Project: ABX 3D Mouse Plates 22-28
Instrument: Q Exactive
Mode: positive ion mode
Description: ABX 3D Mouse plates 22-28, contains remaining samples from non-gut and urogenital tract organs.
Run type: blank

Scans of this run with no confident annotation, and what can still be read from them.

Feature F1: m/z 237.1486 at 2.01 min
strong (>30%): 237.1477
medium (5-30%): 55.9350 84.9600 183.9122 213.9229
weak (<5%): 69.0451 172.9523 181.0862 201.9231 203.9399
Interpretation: Reads as inorganic or metal-containing ion.

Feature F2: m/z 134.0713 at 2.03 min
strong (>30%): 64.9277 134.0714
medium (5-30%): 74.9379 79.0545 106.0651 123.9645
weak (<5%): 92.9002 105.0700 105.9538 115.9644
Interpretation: The ion is C7H8N3+.

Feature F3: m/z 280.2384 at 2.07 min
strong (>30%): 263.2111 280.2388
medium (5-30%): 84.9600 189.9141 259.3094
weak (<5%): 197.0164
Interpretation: Losses from the precursor: NH3 to 263.2111. Candidate ion formulas, none certain: C16H30N3O+ (score 0.85, explains 41%). Top candidate: [M+H]+ of C16H29N3O.

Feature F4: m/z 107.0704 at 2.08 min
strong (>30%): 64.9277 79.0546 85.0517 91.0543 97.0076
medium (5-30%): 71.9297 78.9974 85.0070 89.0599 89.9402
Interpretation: Tentative composition C4H11O3+. The call may need more than this one scan. Much of the strong signal is not assigned to this ion.

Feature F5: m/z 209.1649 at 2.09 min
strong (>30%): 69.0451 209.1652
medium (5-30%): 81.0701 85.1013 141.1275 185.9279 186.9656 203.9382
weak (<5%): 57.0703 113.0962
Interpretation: C12H21N2O+; most likely C12H20N2O as [M+H]+. No structure assigned.
Assigned peaks: 209.1652 = C12H21N2O+ (precursor) | 141.1275 = C9H17O+ (C3H4N2 lost) | 113.0962 = C7H13O+ (C5H8N2 lost) | 85.1013 = C6H13+ | 81.0701 = C6H9+ | 69.0451 = C3H5N2+ | 57.0703 = C4H9+
Possible structures for C12H20N2O [M+H]+ (probability): 1-imidazol-1-ylnonan-3-one, CCCCCCC(=O)CCn1ccnc1, p=12% | 1-imidazol-1-ylnonan-1-one, CCCCCCCCC(=O)n1ccnc1, p=12% | none of these, p=76%

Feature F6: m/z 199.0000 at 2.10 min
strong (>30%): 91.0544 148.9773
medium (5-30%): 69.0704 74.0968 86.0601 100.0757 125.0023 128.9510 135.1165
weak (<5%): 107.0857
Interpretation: Reads as inorganic or metal-containing ion.

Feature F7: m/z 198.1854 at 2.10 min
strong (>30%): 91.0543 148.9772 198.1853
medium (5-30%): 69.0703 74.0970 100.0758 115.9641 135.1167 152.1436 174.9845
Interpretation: Tentative composition C12H24NO+.

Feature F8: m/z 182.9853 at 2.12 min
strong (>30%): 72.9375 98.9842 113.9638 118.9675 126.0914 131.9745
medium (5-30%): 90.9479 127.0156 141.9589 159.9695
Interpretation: Reads as inorganic or metal-containing ion.

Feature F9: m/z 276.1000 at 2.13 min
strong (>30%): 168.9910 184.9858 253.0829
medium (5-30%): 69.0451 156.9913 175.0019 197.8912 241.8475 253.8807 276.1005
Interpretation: By mass alone: 69.0451 C3H5N2+.

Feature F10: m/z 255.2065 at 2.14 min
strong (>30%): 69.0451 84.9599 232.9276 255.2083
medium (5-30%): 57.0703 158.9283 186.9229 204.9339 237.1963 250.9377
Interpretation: Tentative composition C14H27N2O2+.

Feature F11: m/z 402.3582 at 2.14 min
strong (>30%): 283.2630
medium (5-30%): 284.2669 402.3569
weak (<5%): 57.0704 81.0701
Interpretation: C23H48NO4+; most likely C23H48NO4 as [M]+. No structure assigned.
Assigned peaks: 402.3569 = C23H48NO4+ (precursor) | 283.2630 = C18H35O2+
Possible structures (probability): 2-hexadecanoyloxyethyl-bis(2-hydroxyethyl)-methylazanium, CCCCCCCCCCCCCCCC(=O)OCC[N+](C)(CCO)CCO as [M]+, p=54% | 2-[2-[2-(methylamino)ethoxy]ethoxy]ethyl hexadecanoate, CCCCCCCCCCCCCCCC(=O)OCCOCCOCCNC as [M+H]+, p=3% | none of these, p=43%

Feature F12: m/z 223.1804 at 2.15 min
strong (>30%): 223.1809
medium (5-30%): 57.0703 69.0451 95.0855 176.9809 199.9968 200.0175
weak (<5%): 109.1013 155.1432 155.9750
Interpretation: C13H23N2O+; most likely C13H22N2O as [M+H]+. No structure assigned.
Assigned peaks: 223.1809 = C13H23N2O+ (precursor) | 155.1432 = C10H19O+ (C3H4N2 lost) | 109.1013 = C8H13+ | 95.0855 = C7H11+ | 69.0451 = C3H5N2+ | 57.0703 = C4H9+
Possible structures for C13H22N2O [M+H]+ (probability): 1-imidazol-1-yldecan-1-one, CCCCCCCCCC(=O)n1ccnc1, p=9% | 5-imidazol-1-yl-5-methyl-2-propan-2-ylcyclohexan-1-ol, CC(C)C1CCC(C)(n2ccnc2)CC1O, p=4% | none of these, p=87%

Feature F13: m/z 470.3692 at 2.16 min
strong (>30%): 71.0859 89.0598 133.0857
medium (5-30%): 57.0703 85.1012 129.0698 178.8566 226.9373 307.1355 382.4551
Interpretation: Tentatively CCCCCCCCCOCCOCCOCCOCCOCCOCCOCCO or a related isomer (C23H48O8, [M+NH4]+).
Assigned peaks: 133.0857 = C6H13O3+ | 129.0698 = C10H9+ | 89.0598 = C4H9O2+ | 85.1012 = C6H13+ | 71.0859 = C5H11+ | 57.0703 = C4H9+
Possible structures for C23H48O8 [M+NH4]+ (probability): CCCCCCCCCOCCOCCOCCOCCOCCOCCOCCO, p=41% | CCC(C)CCCCCOCCOCCOCCOCCOCCOCCOCCO (in silico), p=3% | CC(C)CCCCCCOCCOCCOCCOCCOCCOCCOCCO (in silico), p=3% | none of these, p=53%

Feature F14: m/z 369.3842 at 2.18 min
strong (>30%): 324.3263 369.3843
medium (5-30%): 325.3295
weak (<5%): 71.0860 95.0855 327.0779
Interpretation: Tentatively Stearamidopropyl dimethylamine, CCCCCCCCCCCCCCCCCC(=O)NCCCN(C)C or a related isomer (C23H48N2O, [M+H]+). The call may need more than this one scan.
Assigned peaks: 369.3843 = C23H49N2O+ (precursor) | 324.3263 = C21H42NO+ (C2H7N lost)
Possible structures for C23H48N2O [M+H]+ (probability): Stearamidopropyl dimethylamine, CCCCCCCCCCCCCCCCCC(=O)NCCCN(C)C, p=51% | none of these, p=49%

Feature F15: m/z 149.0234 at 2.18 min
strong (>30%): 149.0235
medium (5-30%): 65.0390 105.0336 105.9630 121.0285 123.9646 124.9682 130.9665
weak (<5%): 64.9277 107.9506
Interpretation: The ion is C8H5O3+.
